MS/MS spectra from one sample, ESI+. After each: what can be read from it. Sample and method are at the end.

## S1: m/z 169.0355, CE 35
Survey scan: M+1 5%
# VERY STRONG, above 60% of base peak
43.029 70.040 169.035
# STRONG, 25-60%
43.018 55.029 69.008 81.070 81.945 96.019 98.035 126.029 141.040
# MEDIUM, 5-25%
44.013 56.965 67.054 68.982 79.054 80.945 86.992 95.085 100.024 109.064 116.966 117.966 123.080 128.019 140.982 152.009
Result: [M+H]+ of C5H4N4O3, probably Uric acid, O=c1[nH]c(=O)c2[nH]c(O)nc2[nH]1. It comes off at 1.6 min.
Assigned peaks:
  43.018: C2H3O+
  44.013: CH2NO+
  55.029: C2H3N2+
  69.008: C2HN2O+
  96.019: C3H2N3O+ (C2H3NO2 lost)
  98.035: C3H4N3O+ (C2HNO2 lost)
  126.029: C4H4N3O2+ (HNCO lost)
  141.040: C4H5N4O2+ (CO lost)
  169.035: C5H5N4O3+ (precursor)
Structure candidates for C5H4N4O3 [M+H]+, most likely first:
  Uric acid, O=c1[nH]c(=O)c2[nH]c(O)nc2[nH]1 (0.71)
  2,4-dihydro-1H-pyrazolo[4,3-d]pyrimidine-3,5,7-trione, O=c1[nH]c(=O)c2[nH][nH]c(=O)c2[nH]1 (0.06)
  none of these (0.23)

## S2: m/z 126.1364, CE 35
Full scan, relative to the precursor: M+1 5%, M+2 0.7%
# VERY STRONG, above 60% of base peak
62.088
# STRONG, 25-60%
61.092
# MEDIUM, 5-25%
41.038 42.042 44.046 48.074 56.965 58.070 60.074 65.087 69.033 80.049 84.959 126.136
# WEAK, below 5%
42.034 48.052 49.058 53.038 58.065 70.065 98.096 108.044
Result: Unassigned. It comes off at 1.6 min.

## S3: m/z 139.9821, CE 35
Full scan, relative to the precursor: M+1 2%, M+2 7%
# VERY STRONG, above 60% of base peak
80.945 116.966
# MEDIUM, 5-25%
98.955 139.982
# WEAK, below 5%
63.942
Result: Likely inorganic or metal-containing ion. It comes off at 1.7 min.

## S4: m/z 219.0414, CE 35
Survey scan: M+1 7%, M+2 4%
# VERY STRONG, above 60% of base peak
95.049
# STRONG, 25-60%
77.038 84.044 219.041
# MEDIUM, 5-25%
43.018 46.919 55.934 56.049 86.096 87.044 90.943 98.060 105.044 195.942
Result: Small ions: 105.044 C6H5N2+, 98.060 C5H8NO+, 95.049 C6H7O+, 87.044 C4H7O2+, 84.044 C4H6NO+, 77.038 C6H5+, 56.049 C3H6N+, 43.018 C2H3O+. Often a marker: 84.044 (glutamate or glutamine fragment); isomers are possible. It comes off at 1.7 min.

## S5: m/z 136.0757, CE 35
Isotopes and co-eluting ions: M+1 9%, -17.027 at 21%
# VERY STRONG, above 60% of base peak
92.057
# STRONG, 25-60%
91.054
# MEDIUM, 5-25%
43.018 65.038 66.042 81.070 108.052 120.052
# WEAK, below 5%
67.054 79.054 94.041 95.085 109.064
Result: The ion is C8H10NO+. May be an in-source fragment. Much of the strong signal is not assigned to this ion. It comes off at 1.7 min.

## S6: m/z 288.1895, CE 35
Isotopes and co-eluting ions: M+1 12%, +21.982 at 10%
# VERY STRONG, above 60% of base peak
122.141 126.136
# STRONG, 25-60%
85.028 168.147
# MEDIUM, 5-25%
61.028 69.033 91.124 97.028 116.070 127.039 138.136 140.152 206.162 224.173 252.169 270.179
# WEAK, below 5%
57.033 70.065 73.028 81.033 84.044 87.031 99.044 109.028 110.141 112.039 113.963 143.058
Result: Losses from the precursor: CH2O2 + H2O to 224.173, C6H10O5 to 126.136. Small ions: 127.039 C6H7O3+, 85.028 C4H5O2+, 69.033 C4H5O+, 61.028 C2H5O2+. It comes off at 1.7 min.

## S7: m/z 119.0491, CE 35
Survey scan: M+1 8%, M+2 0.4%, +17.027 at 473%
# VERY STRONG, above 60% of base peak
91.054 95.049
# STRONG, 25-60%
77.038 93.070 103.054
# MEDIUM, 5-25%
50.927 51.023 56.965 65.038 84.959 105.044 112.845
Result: The ion is C8H7O+. It comes off at 1.7 min.

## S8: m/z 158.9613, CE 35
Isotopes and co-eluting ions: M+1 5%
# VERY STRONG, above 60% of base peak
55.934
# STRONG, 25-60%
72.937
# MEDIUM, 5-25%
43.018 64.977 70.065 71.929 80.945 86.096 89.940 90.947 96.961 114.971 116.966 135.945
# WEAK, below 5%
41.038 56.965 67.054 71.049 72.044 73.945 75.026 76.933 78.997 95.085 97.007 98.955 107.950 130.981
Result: Likely inorganic or metal-containing ion. It comes off at 1.7 min.

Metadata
Source: Homo sapiens
MS platform: Thermo Orbitrap Fusion Lumos Tribrid
Material: bone marrow serum
Time: day 28 after CAR T infusion
Treatment: CD19 CAR T cell therapy
Method: reversed-phase positive
Clinical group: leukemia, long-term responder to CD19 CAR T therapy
Sample metadata: sample source: Bone marrow serum
Study: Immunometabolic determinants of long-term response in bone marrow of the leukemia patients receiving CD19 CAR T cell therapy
